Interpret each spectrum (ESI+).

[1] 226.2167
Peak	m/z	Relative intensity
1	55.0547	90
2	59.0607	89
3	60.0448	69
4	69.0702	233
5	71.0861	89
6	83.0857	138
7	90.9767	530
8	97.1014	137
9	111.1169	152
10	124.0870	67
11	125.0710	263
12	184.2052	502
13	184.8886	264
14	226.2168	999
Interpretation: Tentative composition C14H28NO+. This spectrum alone may not be enough to confirm it. RT 13.9 min.

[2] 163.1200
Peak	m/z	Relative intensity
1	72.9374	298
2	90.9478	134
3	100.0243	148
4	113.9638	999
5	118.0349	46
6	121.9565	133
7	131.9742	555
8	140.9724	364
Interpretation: Likely inorganic or metal-containing ion. (p = 0.80). RT 10.2 min.

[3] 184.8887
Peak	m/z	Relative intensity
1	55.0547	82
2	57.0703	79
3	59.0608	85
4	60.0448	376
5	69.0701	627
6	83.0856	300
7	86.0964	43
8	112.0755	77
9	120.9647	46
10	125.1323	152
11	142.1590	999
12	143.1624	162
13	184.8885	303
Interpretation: Unknown. RT 13.8 min.

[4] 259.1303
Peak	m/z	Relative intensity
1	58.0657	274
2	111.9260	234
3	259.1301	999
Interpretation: Tentative composition C14H20NaO3+. This ion alone may not settle the call. RT 10.4 min.

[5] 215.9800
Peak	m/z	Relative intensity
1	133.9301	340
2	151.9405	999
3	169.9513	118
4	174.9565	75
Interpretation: Likely inorganic or metal-containing ion. (p = 0.80). RT 6.0 min.

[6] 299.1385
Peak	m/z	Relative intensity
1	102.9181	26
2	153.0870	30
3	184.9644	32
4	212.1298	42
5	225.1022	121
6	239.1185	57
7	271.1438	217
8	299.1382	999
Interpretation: Precursor loses CO to 271.1438, C2H4O2 to 239.1185. Ranked ion formulas (unconfirmed): C17H19N2O3+ 0.86. Top candidate: [M+H]+ of C17H18N2O3. Under C17H19N2O3+: fragment formulas: 271.1438 C16H19N2O2+, 239.1185 C15H15N2O+, 225.1022 C14H13N2O+. RT 11.0 min.

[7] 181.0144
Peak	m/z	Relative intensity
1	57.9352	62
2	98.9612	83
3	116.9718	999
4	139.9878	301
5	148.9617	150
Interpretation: Likely inorganic or metal-containing ion. (p = 0.80). RT 6.0 min.

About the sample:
Instrument: Q Exactive
Method: C18 positive mode Q Exactive
Run type: blank
Title: ONR Primary - Human-Plasma
Keywords: GNPS, metabolomics, sleep, humans
Accession: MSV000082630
